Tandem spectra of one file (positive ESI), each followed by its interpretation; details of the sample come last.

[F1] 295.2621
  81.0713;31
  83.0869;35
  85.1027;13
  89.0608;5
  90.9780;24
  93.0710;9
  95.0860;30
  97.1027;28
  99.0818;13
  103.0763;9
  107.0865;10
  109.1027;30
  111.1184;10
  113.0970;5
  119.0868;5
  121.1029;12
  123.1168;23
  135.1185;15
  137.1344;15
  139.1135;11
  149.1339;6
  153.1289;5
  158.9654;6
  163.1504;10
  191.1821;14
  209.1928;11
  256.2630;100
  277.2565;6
Ion formula probably C19H35O2+. Another ion of the same compound would help confirm this. Much of the strong signal is not assigned to this ion. tR 455 s.

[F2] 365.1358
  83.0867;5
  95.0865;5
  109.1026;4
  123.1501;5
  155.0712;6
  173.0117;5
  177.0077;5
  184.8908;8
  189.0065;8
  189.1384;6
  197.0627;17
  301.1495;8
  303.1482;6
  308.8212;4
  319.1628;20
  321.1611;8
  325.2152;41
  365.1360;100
Low-mass fragments fit 109.1026 C8H13+, 95.0865 C7H11+, 83.0867 C6H11+. No confident formula. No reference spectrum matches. tR 455 s.

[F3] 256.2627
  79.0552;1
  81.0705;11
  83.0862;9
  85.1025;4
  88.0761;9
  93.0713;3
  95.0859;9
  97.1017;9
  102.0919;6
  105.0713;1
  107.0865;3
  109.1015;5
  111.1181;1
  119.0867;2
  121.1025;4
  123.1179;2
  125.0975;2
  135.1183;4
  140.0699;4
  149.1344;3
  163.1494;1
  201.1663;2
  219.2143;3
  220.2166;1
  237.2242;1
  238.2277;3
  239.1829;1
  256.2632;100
Likely Palmitamide, CCCCCCCCCCCCCCCC(N)=O or a close isomer (C16H33NO, [M+H]+). tR 460 s.
Annotated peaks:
- m/z 256.2632 C16H34NO+ (precursor)
- m/z 135.1183 C10H15+ (C6H19NO lost)
- m/z 125.0975 C8H13O+ (C8H21N lost)
- m/z 123.1179 C9H15+ (C7H19NO lost)
- m/z 121.1025 C9H13+ (C7H21NO lost)
- m/z 111.1181 C8H15+ (C8H19NO lost)
- m/z 109.1015 C8H13+ (C8H21NO lost)
- m/z 107.0865 C8H11+ (C8H23NO lost)
- m/z 102.0919 C5H12NO+ (C11H22 lost)
- m/z 97.1017 C7H13+ (C9H21NO lost)
- m/z 95.0859 C7H11+ (C9H23NO lost)
- m/z 93.0713 C7H9+ (C9H25NO lost)
- m/z 88.0761 C4H10NO+ (C12H24 lost)
- m/z 85.1025 C6H13+ (C10H21NO lost)
- m/z 83.0862 C6H11+ (C10H23NO lost)
- m/z 81.0705 C6H9+ (C10H25NO lost)
- m/z 79.0552 C6H7+ (C10H27NO lost)
Structure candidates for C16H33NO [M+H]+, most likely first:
- 0.46 Palmitamide, CCCCCCCCCCCCCCCC(N)=O
- 0.54 none of these

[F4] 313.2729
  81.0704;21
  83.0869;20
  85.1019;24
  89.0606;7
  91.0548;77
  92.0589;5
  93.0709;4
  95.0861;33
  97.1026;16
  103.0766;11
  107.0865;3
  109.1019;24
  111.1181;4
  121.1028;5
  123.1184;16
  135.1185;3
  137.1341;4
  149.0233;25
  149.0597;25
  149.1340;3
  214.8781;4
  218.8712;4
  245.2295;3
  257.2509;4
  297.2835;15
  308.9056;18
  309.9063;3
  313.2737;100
Likely the lipid MG 16:0 (C19H38O4, [M+H-H2O]+). tR 461 s.
Annotated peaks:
- m/z 313.2737 C19H37O3+ (precursor)
- m/z 149.1340 C11H17+ (C8H20O3 lost)
- m/z 137.1341 C10H17+ (C9H20O3 lost)
- m/z 123.1184 C9H15+ (C10H22O3 lost)
- m/z 121.1028 C9H13+ (C10H24O3 lost)
- m/z 111.1181 C8H15+
- m/z 109.1019 C8H13+
- m/z 103.0766 C5H11O2+
- m/z 97.1026 C7H13+
- m/z 95.0861 C7H11+
- m/z 93.0709 C7H9+
- m/z 91.0548 C7H7+
- m/z 85.1019 C6H13+
- m/z 83.0869 C6H11+
- m/z 81.0704 C6H9+

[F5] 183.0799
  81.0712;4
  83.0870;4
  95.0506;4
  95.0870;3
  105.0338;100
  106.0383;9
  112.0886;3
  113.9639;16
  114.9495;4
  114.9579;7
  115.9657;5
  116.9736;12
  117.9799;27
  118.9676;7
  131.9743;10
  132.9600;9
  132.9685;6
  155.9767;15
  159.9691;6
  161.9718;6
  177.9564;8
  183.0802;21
[M+H]+ of C13H10O, probably Benzophenone, O=C(c1ccccc1)c1ccccc1. tR 462 s.
Annotated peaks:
- m/z 183.0802 C13H11O+ (precursor)
- m/z 105.0338 C7H5O+ benzoyl
- m/z 95.0506 C6H7O+ (C7H4 lost)
Structure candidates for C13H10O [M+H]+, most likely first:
- 0.77 Benzophenone, O=C(c1ccccc1)c1ccccc1
- 0.23 none of these

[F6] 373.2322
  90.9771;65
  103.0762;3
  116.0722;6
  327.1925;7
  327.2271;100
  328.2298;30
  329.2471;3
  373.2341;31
Mass differences fit CH2O2 to 327.2271. Low-mass fragments fit 116.0722 C5H10NO2+. No confident formula. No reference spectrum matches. tR 465 s.

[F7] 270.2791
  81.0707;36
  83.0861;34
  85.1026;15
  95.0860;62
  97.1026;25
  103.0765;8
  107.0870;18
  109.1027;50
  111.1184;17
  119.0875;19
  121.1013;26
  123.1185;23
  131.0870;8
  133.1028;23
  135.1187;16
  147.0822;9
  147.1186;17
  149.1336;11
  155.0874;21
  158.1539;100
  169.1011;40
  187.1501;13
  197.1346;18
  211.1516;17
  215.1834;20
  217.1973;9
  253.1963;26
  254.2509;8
Low-mass fragments fit 111.1184 C8H15+, 97.1026 C7H13+, 85.1026 C6H13+, 83.0861 C6H11+. No confident formula. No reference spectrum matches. tR 468 s.

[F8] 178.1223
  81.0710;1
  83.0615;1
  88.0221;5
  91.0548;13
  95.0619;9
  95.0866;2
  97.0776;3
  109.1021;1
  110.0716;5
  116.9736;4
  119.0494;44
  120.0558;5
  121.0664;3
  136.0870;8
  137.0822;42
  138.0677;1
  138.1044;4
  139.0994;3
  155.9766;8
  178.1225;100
Ion formula probably C11H16NO+. This spectrum alone may not be enough to confirm it. tR 469 s.

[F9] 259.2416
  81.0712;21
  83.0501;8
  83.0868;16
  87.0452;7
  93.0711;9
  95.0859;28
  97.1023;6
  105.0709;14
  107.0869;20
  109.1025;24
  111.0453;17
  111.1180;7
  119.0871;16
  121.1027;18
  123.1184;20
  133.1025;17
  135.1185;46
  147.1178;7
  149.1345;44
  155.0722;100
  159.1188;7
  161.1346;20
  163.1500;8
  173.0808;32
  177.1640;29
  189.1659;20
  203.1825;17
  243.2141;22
Low-mass fragments fit 147.1178 C11H15+, 133.1025 C10H13+, 123.1184 C9H15+, 111.1180 C8H15+, 109.1025 C8H13+, 107.0869 C8H11+, 105.0709 C8H9+, 97.1023 C7H13+, 95.0859 C7H11+, 93.0711 C7H9+, 83.0868 C6H11+, 81.0712 C6H9+. No confident formula. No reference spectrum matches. tR 472 s.

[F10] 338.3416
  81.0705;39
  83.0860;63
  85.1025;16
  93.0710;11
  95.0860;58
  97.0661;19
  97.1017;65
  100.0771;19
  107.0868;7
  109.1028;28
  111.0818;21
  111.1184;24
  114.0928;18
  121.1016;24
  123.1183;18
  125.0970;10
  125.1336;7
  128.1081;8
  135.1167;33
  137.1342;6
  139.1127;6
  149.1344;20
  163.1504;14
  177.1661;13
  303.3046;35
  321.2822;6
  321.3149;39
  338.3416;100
C22H44NO+; most likely C22H43NO as [M+H]+. No structure assigned. Likely class: Fatty Acyls. tR 475 s.
Annotated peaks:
- m/z 338.3416 C22H44NO+ (precursor)
- m/z 321.3149 C22H41O+ (NH3 lost)
- m/z 303.3046 C22H39+ (H2O + NH3 lost)
- m/z 139.1127 C9H15O+ (C13H29N lost)
- m/z 135.1167 C10H15+
- m/z 128.1081 C7H14NO+
- m/z 125.1336 C9H17+
- m/z 125.0970 C8H13O+
- m/z 123.1183 C9H15+
- m/z 121.1016 C9H13+
- m/z 114.0928 C6H12NO+
- m/z 111.0818 C7H11O+
- m/z 107.0868 C8H11+
- m/z 100.0771 C5H10NO+
- m/z 97.1017 C7H13+
- m/z 97.0661 C6H9O+
- m/z 95.0860 C7H11+
- m/z 93.0710 C7H9+
- m/z 85.1025 C6H13+
- m/z 83.0860 C6H11+
- m/z 81.0705 C6H9+

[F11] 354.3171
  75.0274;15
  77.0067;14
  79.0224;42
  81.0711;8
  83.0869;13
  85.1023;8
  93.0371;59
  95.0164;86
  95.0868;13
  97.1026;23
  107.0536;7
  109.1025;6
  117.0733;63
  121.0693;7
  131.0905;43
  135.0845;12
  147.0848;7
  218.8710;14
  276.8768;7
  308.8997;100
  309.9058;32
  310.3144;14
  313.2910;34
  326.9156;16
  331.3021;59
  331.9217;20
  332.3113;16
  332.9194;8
Low-mass fragments fit 109.1025 C8H13+, 97.1026 C7H13+, 95.0868 C7H11+, 85.1023 C6H13+, 83.0869 C6H11+, 81.0711 C6H9+. No confident formula. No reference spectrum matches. tR 476 s.

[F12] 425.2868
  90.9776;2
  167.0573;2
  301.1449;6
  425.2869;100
Ion formula probably C22H42NaO6+. Another ion of the same compound would help confirm this. tR 476 s.

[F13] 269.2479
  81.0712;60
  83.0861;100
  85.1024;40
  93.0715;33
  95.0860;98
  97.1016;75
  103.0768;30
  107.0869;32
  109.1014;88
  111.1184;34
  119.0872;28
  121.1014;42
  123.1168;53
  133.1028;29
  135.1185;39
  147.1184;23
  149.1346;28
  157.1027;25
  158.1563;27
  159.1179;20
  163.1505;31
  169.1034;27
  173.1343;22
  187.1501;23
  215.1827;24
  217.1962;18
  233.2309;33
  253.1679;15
Ion formula C17H33O2+; adduct and structure open. This scan alone may not settle the call. tR 478 s.
Annotated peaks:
- m/z 217.1962 C16H25+ (CH8O2 lost)
- m/z 147.1184 C11H15+ (C6H18O2 lost)
- m/z 123.1168 C9H15+ (C8H18O2 lost)
- m/z 121.1014 C9H13+ (C8H20O2 lost)
- m/z 109.1014 C8H13+ (C9H20O2 lost)
- m/z 107.0869 C8H11+ (C9H22O2 lost)
- m/z 103.0768 C5H11O2+ (C12H22 lost)
- m/z 97.1016 C7H13+ (C10H20O2 lost)
- m/z 95.0860 C7H11+ (C10H22O2 lost)
- m/z 85.1024 C6H13+ (C11H20O2 lost)
- m/z 83.0861 C6H11+ (C11H22O2 lost)
- m/z 81.0712 C6H9+ (C11H24O2 lost)

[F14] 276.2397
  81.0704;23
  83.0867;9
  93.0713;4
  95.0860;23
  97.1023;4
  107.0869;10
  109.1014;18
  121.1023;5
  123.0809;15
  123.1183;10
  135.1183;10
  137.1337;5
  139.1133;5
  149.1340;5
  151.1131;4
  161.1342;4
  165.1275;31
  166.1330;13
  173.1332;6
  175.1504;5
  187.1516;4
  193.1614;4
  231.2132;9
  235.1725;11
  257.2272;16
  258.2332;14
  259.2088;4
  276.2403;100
Low-mass fragments fit 109.1014 C8H13+, 95.0860 C7H11+, 81.0704 C6H9+. No confident formula. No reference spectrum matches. tR 480 s.

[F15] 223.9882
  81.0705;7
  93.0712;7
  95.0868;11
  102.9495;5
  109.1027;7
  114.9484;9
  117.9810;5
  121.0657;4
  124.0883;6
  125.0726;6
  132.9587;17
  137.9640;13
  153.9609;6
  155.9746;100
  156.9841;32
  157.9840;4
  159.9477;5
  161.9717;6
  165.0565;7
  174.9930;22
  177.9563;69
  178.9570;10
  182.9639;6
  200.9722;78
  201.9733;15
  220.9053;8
Likely inorganic or metal-containing ion. tR 481 s.

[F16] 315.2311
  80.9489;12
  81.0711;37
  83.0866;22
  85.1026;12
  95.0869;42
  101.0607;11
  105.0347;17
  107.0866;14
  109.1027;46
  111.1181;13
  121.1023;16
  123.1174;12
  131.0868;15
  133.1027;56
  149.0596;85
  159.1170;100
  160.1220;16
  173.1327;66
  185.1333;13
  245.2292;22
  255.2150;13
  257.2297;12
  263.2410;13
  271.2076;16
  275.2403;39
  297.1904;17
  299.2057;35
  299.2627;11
Formula candidates: C21H31O2+ (score 0.66, explains 74%). Under C21H31O2+: main product ions: 271.2076 C19H27O+, 185.1333 C14H17+, 173.1327 C13H17+, 159.1170 C12H15+, 149.0596 C9H9O2+, 133.1027 C10H13+, 131.0868 C10H11+, 123.1174 C9H15+, 121.1023 C9H13+, 111.1181 C8H15+, 109.1027 C8H13+, 107.0866 C8H11+, 105.0347 C7H5O+, 101.0607 C5H9O2+, 95.0869 C7H11+, 85.1026 C6H13+, 83.0866 C6H11+, 81.0711 C6H9+. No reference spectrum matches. tR 485 s.

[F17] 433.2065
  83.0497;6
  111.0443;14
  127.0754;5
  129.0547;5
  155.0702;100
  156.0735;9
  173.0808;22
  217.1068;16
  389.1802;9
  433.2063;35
[M+H]+ of C20H32O10; best candidate, uncertain: 1,4,7,14,17,20-hexaoxacyclohexacosane-8,13,21,26-tetrone, O=C1CCCCC(=O)OCCOCCOC(=O)CCCCC(=O)OCCOCCO1. Likely class: Carboxylic acids and derivatives. tR 485 s.
Annotated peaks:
- m/z 433.2063 C20H33O10+ (precursor)
- m/z 389.1802 C18H29O9+ (C2H4O lost)
- m/z 217.1068 C10H17O5+
- m/z 173.0808 C8H13O4+
- m/z 155.0702 C8H11O3+
- m/z 129.0547 C6H9O3+
- m/z 127.0754 C7H11O2+
- m/z 111.0443 C6H7O2+
- m/z 83.0497 C5H7O+
Structure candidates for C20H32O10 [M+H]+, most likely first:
- 0.67 1,4,7,14,17,20-hexaoxacyclohexacosane-8,13,21,26-tetrone, O=C1CCCCC(=O)OCCOCCOC(=O)CCCCC(=O)OCCOCCO1
- 0.33 none of these

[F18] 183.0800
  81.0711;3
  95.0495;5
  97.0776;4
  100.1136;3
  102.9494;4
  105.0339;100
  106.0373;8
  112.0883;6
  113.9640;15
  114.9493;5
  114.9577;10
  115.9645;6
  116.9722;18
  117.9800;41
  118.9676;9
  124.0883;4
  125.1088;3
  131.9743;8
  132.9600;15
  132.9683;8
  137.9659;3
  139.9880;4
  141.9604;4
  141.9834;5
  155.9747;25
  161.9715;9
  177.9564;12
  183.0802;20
[M+H]+ of C13H10O, probably Benzophenone, O=C(c1ccccc1)c1ccccc1. tR 485 s.

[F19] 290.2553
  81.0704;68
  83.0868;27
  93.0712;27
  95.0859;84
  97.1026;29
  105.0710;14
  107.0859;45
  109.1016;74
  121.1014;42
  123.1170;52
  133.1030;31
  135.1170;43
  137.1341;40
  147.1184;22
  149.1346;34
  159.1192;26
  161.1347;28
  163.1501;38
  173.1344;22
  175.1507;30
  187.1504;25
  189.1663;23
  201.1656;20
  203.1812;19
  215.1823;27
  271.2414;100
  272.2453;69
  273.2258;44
Mass differences fit H2O to 272.2453. Low-mass fragments fit 123.1170 C9H15+, 109.1016 C8H13+, 95.0859 C7H11+, 83.0868 C6H11+, 81.0704 C6H9+. No confident formula. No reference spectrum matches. tR 489 s.

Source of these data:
Sample origin: Homo sapiens
MS platform: Q Exactive
Study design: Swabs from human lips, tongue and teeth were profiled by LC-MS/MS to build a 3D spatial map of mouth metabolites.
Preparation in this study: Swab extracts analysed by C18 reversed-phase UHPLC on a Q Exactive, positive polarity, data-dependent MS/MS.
Method: C18 RP-UHPLC, Q Exactive, positive mode
Material: mouth swab
Data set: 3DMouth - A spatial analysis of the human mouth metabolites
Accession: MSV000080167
